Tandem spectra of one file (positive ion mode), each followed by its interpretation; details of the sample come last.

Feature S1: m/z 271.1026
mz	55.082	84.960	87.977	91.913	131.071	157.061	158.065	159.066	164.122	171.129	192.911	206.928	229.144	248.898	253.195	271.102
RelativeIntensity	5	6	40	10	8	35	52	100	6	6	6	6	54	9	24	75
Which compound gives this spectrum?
By mass alone: 157.061 C6H9N2O3+, 131.071 C6H11O3+. Retention time: 4.0 min.

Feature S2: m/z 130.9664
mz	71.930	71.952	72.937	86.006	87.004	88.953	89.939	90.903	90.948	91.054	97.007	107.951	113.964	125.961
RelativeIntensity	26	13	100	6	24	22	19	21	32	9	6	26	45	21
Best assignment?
Reads as inorganic or metal-containing ion. (p = 0.80). Retention time: 4.4 min.

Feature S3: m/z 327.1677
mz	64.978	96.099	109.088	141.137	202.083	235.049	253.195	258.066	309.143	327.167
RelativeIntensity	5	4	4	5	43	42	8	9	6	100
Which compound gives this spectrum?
Tentative composition C17H24N2NaO3+. A better scan would help confirm this. Retention time: 3.9 min.

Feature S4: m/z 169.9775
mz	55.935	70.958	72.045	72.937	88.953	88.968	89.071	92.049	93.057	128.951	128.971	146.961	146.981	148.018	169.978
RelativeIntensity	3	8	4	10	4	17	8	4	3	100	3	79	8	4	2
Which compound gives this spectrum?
Reads as inorganic or metal-containing ion. (p = 0.80). Retention time: 3.8 min.

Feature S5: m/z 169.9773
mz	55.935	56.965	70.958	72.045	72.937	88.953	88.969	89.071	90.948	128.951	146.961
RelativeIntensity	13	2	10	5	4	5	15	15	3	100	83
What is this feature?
Reads as inorganic or metal-containing ion. (p = 0.80). Retention time: 4.2 min.

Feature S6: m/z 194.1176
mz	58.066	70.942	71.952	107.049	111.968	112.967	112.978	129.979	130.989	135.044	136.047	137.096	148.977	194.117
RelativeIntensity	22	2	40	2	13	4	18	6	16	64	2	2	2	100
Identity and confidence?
C11H16NO2+; most likely C11H16NO2 as [M]+. No structure assigned. Retention time: 3.9 min.

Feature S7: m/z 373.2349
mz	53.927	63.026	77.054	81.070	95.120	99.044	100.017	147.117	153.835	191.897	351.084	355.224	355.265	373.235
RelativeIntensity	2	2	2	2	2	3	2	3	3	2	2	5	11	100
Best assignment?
Tentative composition C21H34NaO4+. Retention time: 4.3 min.

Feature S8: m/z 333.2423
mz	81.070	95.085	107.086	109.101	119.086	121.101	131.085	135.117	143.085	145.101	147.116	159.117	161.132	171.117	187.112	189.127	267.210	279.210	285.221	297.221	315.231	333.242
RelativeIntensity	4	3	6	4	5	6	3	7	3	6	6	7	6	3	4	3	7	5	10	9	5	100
ann	C6H9+	C7H11+	C8H11+	C8H13+	C9H11+	C9H13+	C10H11+	C10H15+	C11H11+	C11H13+	C11H15+	C12H15+	C12H17+	C13H15+	C13H15O+	C13H17O+	-	C21H27+ (3 H2O lost)	C20H29O+ (CH4O2 lost)	C21H29O+ (2 H2O lost)	C21H31O2+ (H2O lost)	precursor
What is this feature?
[M+H]+ of C21H32O3; a weak lead is Alfaxalone, CC(=O)C1CCC2C3CCC4CC(O)CCC4(C)C3C(=O)CC12C or something close to it. Class: Steroids and steroid derivatives. (p = 0.63). Retention time: 3.8 min.
Structure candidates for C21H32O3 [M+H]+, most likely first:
- Alfaxalone, CC(=O)C1CCC2C3CCC4CC(O)CCC4(C)C3C(=O)CC12C, p=47%
- CC(=O)C1CCC2C3CCC4CC(O)CCC4(C)C3C3OC3C12C, p=6%
- none of these, p=47%

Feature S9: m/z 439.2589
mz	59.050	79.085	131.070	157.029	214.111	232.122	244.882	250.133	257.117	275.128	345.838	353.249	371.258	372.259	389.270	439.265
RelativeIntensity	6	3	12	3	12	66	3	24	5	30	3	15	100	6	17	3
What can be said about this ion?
By mass alone: 131.070 C6H11O3+, 59.050 C3H7O+. Retention time: 4.2 min.

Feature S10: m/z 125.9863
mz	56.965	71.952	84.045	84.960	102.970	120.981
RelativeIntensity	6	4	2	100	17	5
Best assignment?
Likely calcium adduct ion: CaC3H4NO2+. (p = 0.65). Retention time: 4.3 min.

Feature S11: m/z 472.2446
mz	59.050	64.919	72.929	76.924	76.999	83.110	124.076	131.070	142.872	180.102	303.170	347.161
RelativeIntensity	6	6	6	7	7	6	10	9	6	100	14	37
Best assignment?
By mass alone: 131.070 C6H11O3+, 124.076 C7H10NO+, 59.050 C3H7O+. Formula candidates: C25H34N3O6+, score 0.38. Retention time: 3.8 min.

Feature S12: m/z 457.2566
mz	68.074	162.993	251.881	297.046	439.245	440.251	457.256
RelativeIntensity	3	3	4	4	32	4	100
ann	-	-	-	-	C25H36NaO5+ (H2O lost)	-	precursor
Annotation?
Tentative composition C25H38NaO6+. (p = 0.83). Retention time: 4.2 min.

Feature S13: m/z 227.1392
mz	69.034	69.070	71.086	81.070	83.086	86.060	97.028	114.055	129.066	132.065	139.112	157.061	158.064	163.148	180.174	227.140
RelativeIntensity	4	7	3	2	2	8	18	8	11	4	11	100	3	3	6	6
ann	C4H5O+	C5H9+	-	-	-	C4H8NO+	C5H5O2+	C5H8NO2+	C5H9N2O2+ (C6H10O lost)	C5H10NO3+ (C6H9N lost)	C9H15O+ (C2H4N2O2 lost)	C6H9N2O3+ (C5H10 lost)	-	-	-	precursor
Identity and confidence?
Likely pentobarbital, CCCC(C)C1(CC)C(=O)NC(=O)NC1=O (C11H18N2O3, [M+H]+). Class: Diazines. (p = 0.83). Retention time: 4.3 min.
Structure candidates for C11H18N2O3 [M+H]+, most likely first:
- pentobarbital, CCCC(C)C1(CC)C(=O)NC(=O)NC1=O, p=83%
- 5-ethyl-5-pentan-3-yl-1,3-diazinane-2,4,6-trione, CCC(CC)C1(CC)C(=O)NC(=O)NC1=O, p=4%
- Amobarbital, CCC1(CCC(C)C)C(=O)N=C(O)NC1=O, p=3%
- none of these, p=10%

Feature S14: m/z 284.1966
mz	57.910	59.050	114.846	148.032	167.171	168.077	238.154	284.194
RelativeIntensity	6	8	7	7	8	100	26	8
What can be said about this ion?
Neutral losses: C2H6O to 238.154. By mass alone: 168.077 C7H10N3O2+, 59.050 C3H7O+. Formula candidates: C14H26N3O3+, score 0.43. Retention time: 3.8 min.

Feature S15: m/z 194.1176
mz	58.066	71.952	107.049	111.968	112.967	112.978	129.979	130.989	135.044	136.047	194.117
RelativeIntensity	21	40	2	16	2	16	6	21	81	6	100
ann	C3H8N+	-	-	-	-	-	-	-	C8H7O2+ (C3H9N lost)	-	precursor
Identity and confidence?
C11H16NO2+; most likely C11H16NO2 as [M]+. No structure assigned. (p = 0.81). Retention time: 4.3 min.
Structure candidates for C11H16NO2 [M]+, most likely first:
- (4-carboxyphenyl)methyl-trimethylazanium, C[N+](C)(C)Cc1ccc(C(=O)O)cc1, p=48%
- (3-carboxyphenyl)methyl-trimethylazanium, C[N+](C)(C)Cc1cccc(C(=O)O)c1, p=3%
- none of these, p=49%

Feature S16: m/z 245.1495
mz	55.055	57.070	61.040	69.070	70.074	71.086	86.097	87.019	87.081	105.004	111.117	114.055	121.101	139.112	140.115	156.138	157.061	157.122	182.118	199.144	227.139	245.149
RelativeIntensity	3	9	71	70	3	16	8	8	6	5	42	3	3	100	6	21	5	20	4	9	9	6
ann	-	C4H9+	-	C5H9+	-	C5H11+	C5H12N+	C2H3N2O2+	C5H11O+	-	C8H15+	-	-	C9H15O+	-	C9H18NO+ (C2H3NO3 lost)	C6H9N2O3+ (C5H12O lost)	C9H17O2+ (C2H4N2O2 lost)	C10H16NO2+ (CH5NO2 lost)	C10H19N2O2+ (CH2O2 lost)	C11H19N2O3+ (H2O lost)	precursor
What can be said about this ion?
[M+H]+ of C11H20N2O4; best candidate, uncertain: 2-(carbamoylcarbamoyl)-2-ethyl-3-methylhexanoic acid, CCCC(C)C(CC)(C(=O)O)C(=O)NC(N)=O. Class: Carboxylic acids and derivatives. (p = 0.67). Retention time: 4.2 min.
Structure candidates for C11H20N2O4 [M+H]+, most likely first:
- 2-(carbamoylcarbamoyl)-2-ethyl-3-methylhexanoic acid, CCCC(C)C(CC)(C(=O)O)C(=O)NC(N)=O, p=67%
- none of these, p=33%

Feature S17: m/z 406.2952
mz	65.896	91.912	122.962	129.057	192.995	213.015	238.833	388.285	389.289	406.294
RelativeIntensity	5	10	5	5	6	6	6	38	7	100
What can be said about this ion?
Tentative composition C24H40NO4+. Retention time: 3.9 min.

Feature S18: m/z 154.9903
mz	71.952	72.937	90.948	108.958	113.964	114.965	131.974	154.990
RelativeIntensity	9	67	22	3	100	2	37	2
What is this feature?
Reads as inorganic or metal-containing ion. (p = 0.80). Retention time: 3.8 min.

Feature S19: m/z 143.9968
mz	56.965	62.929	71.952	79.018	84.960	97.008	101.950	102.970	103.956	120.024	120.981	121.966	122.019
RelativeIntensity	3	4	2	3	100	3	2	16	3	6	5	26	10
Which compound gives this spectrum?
Reads as inorganic or metal-containing ion. (p = 0.80). Retention time: 4.0 min.

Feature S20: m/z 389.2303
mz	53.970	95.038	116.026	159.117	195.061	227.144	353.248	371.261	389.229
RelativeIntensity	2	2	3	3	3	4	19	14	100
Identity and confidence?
Tentative composition C21H34NaO5+. A better scan would help confirm this. Retention time: 4.4 min.

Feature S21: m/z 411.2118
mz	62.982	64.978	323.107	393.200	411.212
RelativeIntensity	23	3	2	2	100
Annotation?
Tentative composition C24H31N2O2S+. A better scan would help confirm this. Retention time: 4.0 min.

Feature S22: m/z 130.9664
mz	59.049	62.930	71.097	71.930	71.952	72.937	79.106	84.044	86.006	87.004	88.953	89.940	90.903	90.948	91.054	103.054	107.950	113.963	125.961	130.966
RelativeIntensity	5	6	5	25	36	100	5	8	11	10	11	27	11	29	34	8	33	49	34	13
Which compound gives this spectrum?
Reads as inorganic or metal-containing ion. (p = 0.80). Retention time: 3.7 min.

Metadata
Source: Rattus
Instrument: Q Exactive
Preparation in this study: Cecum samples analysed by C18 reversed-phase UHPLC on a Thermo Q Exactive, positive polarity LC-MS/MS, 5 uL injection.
Material: cecum
Method: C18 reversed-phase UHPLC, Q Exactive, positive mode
Study: SEED - Rat Cecum
